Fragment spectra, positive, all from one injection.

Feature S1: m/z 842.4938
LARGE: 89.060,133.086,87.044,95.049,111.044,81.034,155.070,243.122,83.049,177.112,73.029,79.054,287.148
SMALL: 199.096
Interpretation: Ion C36H76NO20+, likely [2M+NH4]+ of C18H36O10; structure open. Another ion of the same compound would help confirm this. Elutes at 186 s.
Assigned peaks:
  287.148 = C14H23O6+
  243.122 = C12H19O5+
  199.096 = C10H15O4+
  177.112 = C8H17O4+
  155.070 = C8H11O3+
  133.086 = C6H13O3+
  111.044 = C6H7O2+
  95.049 = C6H7O+
  89.060 = C4H9O2+
  87.044 = C4H7O2+
  83.049 = C5H7O+
  81.034 = C5H5O+
  79.054 = C6H7+
  73.029 = C3H5O2+

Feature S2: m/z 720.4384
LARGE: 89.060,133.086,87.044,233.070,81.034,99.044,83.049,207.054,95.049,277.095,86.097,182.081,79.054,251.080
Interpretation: Low-mass fragments fit 89.060 C4H9O2+, 87.044 C4H7O2+, 86.097 C5H12N+, 83.049 C5H7O+, 81.034 C5H5O+, 79.054 C6H7+. Possible markers: 89.060 (polyethylene glycol unit), 86.097 (leucine or isoleucine immonium). Elutes at 186 s.

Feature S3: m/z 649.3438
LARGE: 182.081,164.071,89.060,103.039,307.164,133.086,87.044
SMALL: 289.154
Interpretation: Low-mass fragments fit 103.039 C4H7O3+, 89.060 C4H9O2+, 87.044 C4H7O2+. Possible markers: 89.060 (polyethylene glycol unit). Elutes at 187 s.

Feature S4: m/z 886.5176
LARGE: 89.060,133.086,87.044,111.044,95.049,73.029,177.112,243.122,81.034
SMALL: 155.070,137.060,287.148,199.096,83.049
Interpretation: Low-mass fragments fit 89.060 C4H9O2+, 87.044 C4H7O2+, 81.034 C5H5O+, 73.029 C3H5O2+. Possible markers: 89.060 (polyethylene glycol unit). Elutes at 189 s.

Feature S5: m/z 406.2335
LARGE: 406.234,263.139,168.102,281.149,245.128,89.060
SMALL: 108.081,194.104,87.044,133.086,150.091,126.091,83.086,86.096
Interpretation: Candidate ion formulas, none certain: C21H32N3O5+, score 0.61. Top candidate: [M+H]+ of C21H31N3O5. Assuming C21H32N3O5+: main product ions: 281.149 C14H21N2O4+, 263.139 C14H19N2O3+, 245.128 C14H17N2O2+, 168.102 C9H14NO2+, 150.091 C9H12NO+, 126.091 C7H12NO+, 108.081 C7H10N+, 87.044 C4H7O2+, 86.096 C5H12N+, 83.086 C6H11+. Elutes at 193 s.

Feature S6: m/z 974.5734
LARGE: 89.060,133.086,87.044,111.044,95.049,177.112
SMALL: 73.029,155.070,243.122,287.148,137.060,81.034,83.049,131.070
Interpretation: Low-mass fragments fit 89.060 C4H9O2+, 87.044 C4H7O2+, 73.029 C3H5O2+. Possible markers: 89.060 (polyethylene glycol unit). Elutes at 197 s.

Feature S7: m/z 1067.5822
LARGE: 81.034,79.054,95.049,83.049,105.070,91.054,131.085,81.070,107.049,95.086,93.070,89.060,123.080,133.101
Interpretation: Low-mass fragments fit 133.101 C10H13+, 131.085 C10H11+, 105.070 C8H9+, 95.086 C7H11+, 93.070 C7H9+, 91.054 C7H7+, 89.060 C4H9O2+, 81.070 C6H9+, 81.034 C5H5O+, 79.054 C6H7+. Possible markers: 91.054 (benzyl or tropylium), 89.060 (polyethylene glycol unit). Elutes at 198 s.

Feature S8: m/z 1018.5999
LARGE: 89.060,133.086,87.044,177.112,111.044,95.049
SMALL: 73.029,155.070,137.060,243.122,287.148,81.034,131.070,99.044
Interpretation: Ion C44H92NO24+, likely [2M+NH4]+ of C22H44O12; structure open. Another ion of the same compound would help confirm this. Elutes at 200 s.
Assigned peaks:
  287.148 = C14H23O6+
  243.122 = C12H19O5+
  177.112 = C8H17O4+
  155.070 = C8H11O3+
  137.060 = C8H9O2+
  133.086 = C6H13O3+
  131.070 = C6H11O3+
  111.044 = C6H7O2+
  99.044 = C5H7O2+
  95.049 = C6H7O+
  89.060 = C4H9O2+
  87.044 = C4H7O2+
  81.034 = C5H5O+
  73.029 = C3H5O2+

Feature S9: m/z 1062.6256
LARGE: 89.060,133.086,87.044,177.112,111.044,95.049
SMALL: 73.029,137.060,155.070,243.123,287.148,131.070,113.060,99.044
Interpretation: Low-mass fragments fit 89.060 C4H9O2+, 87.044 C4H7O2+, 73.029 C3H5O2+. Possible markers: 89.060 (polyethylene glycol unit). Elutes at 203 s.

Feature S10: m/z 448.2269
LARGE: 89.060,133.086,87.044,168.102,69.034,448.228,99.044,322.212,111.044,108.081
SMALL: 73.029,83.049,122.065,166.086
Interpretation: Low-mass fragments fit 108.081 C7H10N+, 89.060 C4H9O2+, 87.044 C4H7O2+, 73.029 C3H5O2+, 69.034 C4H5O+. Possible markers: 89.060 (polyethylene glycol unit). Elutes at 203 s.

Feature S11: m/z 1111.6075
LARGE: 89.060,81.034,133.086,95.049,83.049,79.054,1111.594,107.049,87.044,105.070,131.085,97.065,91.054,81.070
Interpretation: Best ion formula, uncertain: C48H96NaO26+. Another ion of the same compound would help confirm this. Elutes at 204 s.
Assigned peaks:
  133.086 = C6H13O3+
  131.085 = C10H11+
  107.049 = C7H7O+
  105.070 = C8H9+
  97.065 = C6H9O+
  95.049 = C6H7O+
  91.054 = C7H7+
  89.060 = C4H9O2+
  87.044 = C4H7O2+
  83.049 = C5H7O+
  81.070 = C6H9+
  81.034 = C5H5O+
  79.054 = C6H7+

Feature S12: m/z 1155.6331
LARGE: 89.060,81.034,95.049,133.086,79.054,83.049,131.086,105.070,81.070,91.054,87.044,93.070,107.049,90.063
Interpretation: Low-mass fragments fit 131.086 C10H11+, 105.070 C8H9+, 93.070 C7H9+, 91.054 C7H7+, 89.060 C4H9O2+, 87.044 C4H7O2+, 83.049 C5H7O+, 81.070 C6H9+, 81.034 C5H5O+, 79.054 C6H7+. Possible markers: 91.054 (benzyl or tropylium), 89.060 (polyethylene glycol unit). Elutes at 206 s.

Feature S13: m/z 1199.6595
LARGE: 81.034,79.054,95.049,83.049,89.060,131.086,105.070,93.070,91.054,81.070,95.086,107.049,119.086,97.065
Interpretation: Ion C52H104NaO28+, likely [2M+Na]+ of C26H52O14; structure open. Another ion of the same compound would help confirm this. Elutes at 207 s.
Assigned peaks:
  131.086 = C10H11+
  119.086 = C9H11+
  107.049 = C7H7O+
  105.070 = C8H9+
  97.065 = C6H9O+
  95.086 = C7H11+
  95.049 = C6H7O+
  93.070 = C7H9+
  91.054 = C7H7+
  89.060 = C4H9O2+
  83.049 = C5H7O+
  81.070 = C6H9+
  81.034 = C5H5O+
  79.054 = C6H7+

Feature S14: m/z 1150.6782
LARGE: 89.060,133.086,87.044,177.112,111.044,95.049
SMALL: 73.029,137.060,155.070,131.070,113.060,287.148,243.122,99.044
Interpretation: Low-mass fragments fit 89.060 C4H9O2+, 87.044 C4H7O2+, 73.029 C3H5O2+. Possible markers: 89.060 (polyethylene glycol unit). Elutes at 207 s.

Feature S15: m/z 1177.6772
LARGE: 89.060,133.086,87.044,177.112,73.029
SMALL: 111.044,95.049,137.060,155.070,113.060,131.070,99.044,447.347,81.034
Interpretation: Ion C52H105O28+, likely [2M+H]+ of C26H52O14; structure open. Another ion of the same compound would help confirm this. Elutes at 210 s.
Assigned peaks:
  447.347 = C28H47O4+
  177.112 = C8H17O4+
  155.070 = C8H11O3+
  137.060 = C8H9O2+
  133.086 = C6H13O3+
  131.070 = C6H11O3+
  113.060 = C6H9O2+
  111.044 = C6H7O2+
  99.044 = C5H7O2+
  95.049 = C6H7O+
  89.060 = C4H9O2+
  87.044 = C4H7O2+
  81.034 = C5H5O+
  73.029 = C3H5O2+

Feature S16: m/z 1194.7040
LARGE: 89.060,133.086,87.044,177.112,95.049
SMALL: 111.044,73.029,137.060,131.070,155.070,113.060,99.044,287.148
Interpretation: Ion C52H108NO28+, likely [2M+NH4]+ of C26H52O14; structure open. Another ion of the same compound would help confirm this. Elutes at 210 s.
Assigned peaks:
  287.148 = C14H23O6+
  177.112 = C8H17O4+
  155.070 = C8H11O3+
  137.060 = C8H9O2+
  133.086 = C6H13O3+
  131.070 = C6H11O3+
  113.060 = C6H9O2+
  111.044 = C6H7O2+
  99.044 = C5H7O2+
  95.049 = C6H7O+
  89.060 = C4H9O2+
  87.044 = C4H7O2+
  73.029 = C3H5O2+

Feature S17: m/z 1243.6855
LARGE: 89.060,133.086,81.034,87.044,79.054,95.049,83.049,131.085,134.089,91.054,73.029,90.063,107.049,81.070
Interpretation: Low-mass fragments fit 131.085 C10H11+, 91.054 C7H7+, 89.060 C4H9O2+, 87.044 C4H7O2+, 81.070 C6H9+, 79.054 C6H7+, 73.029 C3H5O2+. Possible markers: 89.060 (polyethylene glycol unit). Elutes at 212 s.

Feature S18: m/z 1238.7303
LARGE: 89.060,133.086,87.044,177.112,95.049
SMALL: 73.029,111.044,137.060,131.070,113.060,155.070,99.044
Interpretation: Low-mass fragments fit 89.060 C4H9O2+, 87.044 C4H7O2+, 73.029 C3H5O2+. Possible markers: 89.060 (polyethylene glycol unit). Elutes at 212 s.

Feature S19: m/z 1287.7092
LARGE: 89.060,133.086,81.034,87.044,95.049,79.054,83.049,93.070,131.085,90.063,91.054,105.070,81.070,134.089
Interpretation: Ion C56H112NaO30+, likely [2M+Na]+ of C28H56O15; structure open. Another ion of the same compound would help confirm this. Elutes at 213 s.
Assigned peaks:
  133.086 = C6H13O3+
  131.085 = C10H11+
  105.070 = C8H9+
  95.049 = C6H7O+
  93.070 = C7H9+
  91.054 = C7H7+
  89.060 = C4H9O2+
  87.044 = C4H7O2+
  83.049 = C5H7O+
  81.070 = C6H9+
  81.034 = C5H5O+
  79.054 = C6H7+

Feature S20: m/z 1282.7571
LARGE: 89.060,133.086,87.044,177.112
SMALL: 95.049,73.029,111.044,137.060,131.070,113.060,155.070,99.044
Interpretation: Best ion formula, uncertain: C56H116NO30+. Another ion of the same compound would help confirm this. Elutes at 214 s.
Assigned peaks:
  177.112 = C8H17O4+
  155.070 = C8H11O3+
  137.060 = C8H9O2+
  133.086 = C6H13O3+
  131.070 = C6H11O3+
  113.060 = C6H9O2+
  111.044 = C6H7O2+
  99.044 = C5H7O2+
  95.049 = C6H7O+
  89.060 = C4H9O2+
  87.044 = C4H7O2+
  73.029 = C3H5O2+

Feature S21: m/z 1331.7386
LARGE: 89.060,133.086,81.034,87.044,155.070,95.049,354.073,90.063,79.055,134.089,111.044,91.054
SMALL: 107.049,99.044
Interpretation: Low-mass fragments fit 107.049 C7H7O+, 91.054 C7H7+, 89.060 C4H9O2+, 87.044 C4H7O2+, 79.055 C6H7+. Possible markers: 89.060 (polyethylene glycol unit). Elutes at 216 s.

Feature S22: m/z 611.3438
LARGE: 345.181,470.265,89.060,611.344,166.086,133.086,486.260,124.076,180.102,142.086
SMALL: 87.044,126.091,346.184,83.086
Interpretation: Ion C33H47N4O7+, likely [M+H]+ of C33H46N4O7; structure open. Likely class: Tetrapyrroles and derivatives. Elutes at 216 s.
Assigned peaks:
  611.344 = C33H47N4O7+ precursor
  486.260 = C26H36N3O6+
  470.265 = C26H36N3O5+
  345.181 = C19H25N2O4+
  180.102 = C10H14NO2+
  166.086 = C9H12NO2+
  142.086 = C7H12NO2+
  126.091 = C7H12NO+
  124.076 = C7H10NO+
  87.044 = C4H7O2+
  83.086 = C6H11+
Ranked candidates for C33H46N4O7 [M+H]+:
  CCC1C(C=C2NC(Cc3[nH]c(CC4NC(=O)C(C(C)O)=C4C)c(C)c3CCC(=O)O)=C(CCC(=O)O)C2C)NC(=O)C1C 9%
  CCC1C(CC2=NC(Cc3[nH]c(CC4NC(=O)C(CCO)=C4C)c(C)c3CCC(=O)O)C(CCC(=O)O)=C2C)NC(=O)C1C (in silico) 7%
  CCC1=C(C)C(Cc2[nH]c(Cc3[nH]c(CC4NC(=O)C(C)C4CCO)c(C)c3CCC(=O)O)c(CCC(=O)O)c2C)NC1=O (in silico) 4%
  none of these 80%

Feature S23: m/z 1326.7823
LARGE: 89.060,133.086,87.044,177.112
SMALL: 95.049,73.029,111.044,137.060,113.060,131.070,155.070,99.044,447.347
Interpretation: Low-mass fragments fit 89.060 C4H9O2+, 87.044 C4H7O2+, 73.029 C3H5O2+. Possible markers: 89.060 (polyethylene glycol unit). Elutes at 217 s.

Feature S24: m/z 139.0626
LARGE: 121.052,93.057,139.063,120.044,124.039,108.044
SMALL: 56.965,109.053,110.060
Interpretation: Losses from the precursor: H2O to 121.052, CH2O2 to 93.057. Elutes at 217 s.

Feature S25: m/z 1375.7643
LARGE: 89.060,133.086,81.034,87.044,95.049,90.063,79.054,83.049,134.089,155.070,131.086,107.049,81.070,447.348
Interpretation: Low-mass fragments fit 131.086 C10H11+, 107.049 C7H7O+, 89.060 C4H9O2+, 87.044 C4H7O2+, 83.049 C5H7O+, 81.070 C6H9+, 79.054 C6H7+. Possible markers: 89.060 (polyethylene glycol unit). Elutes at 218 s.

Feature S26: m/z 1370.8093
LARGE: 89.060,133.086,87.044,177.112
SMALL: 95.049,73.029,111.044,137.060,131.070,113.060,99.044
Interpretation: Low-mass fragments fit 89.060 C4H9O2+, 87.044 C4H7O2+, 73.029 C3H5O2+. Possible markers: 89.060 (polyethylene glycol unit). Elutes at 219 s.

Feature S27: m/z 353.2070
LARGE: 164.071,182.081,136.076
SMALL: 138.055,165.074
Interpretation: Best ion formula, uncertain: C18H29N2O5+. Elutes at 220 s.
Assigned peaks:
  182.081 = C9H12NO3+
  164.071 = C9H10NO2+
  138.055 = C7H8NO2+
  136.076 = C8H10NO+

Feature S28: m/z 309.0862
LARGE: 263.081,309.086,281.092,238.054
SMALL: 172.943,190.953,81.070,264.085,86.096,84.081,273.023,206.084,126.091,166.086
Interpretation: Ion C17H13N2O4+, likely [M+H]+ of C17H12N2O4; structure open. Elutes at 230 s.
Assigned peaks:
  309.086 = C17H13N2O4+ precursor
  281.092 = C16H13N2O3+
  263.081 = C16H11N2O2+
Ranked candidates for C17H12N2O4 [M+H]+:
  Flazin, O=C(O)c1cc2c([nH]c3ccccc32)c(-c2ccc(CO)o2)n1 46%
  none of these 54%

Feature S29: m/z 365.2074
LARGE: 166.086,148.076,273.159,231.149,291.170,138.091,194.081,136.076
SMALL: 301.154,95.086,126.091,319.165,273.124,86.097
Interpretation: Best ion formula, uncertain: C19H29N2O5+. Elutes at 231 s.
Assigned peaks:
  319.165 = C17H23N2O4+
  301.154 = C17H21N2O3+
  291.170 = C16H23N2O3+
  273.159 = C16H21N2O2+
  231.149 = C14H19N2O+
  194.081 = C10H12NO3+
  166.086 = C9H12NO2+
  148.076 = C9H10NO+
  138.091 = C8H12NO+
  136.076 = C8H10NO+
  126.091 = C7H12NO+
  95.086 = C7H11+
  86.097 = C5H12N+

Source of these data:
Source: Homo sapiens
Acquired on: Q Exactive
Study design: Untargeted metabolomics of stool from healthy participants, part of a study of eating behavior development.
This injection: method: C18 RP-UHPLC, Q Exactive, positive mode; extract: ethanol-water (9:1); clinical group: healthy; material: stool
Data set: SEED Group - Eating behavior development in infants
Keywords: Metabolomics
MassIVE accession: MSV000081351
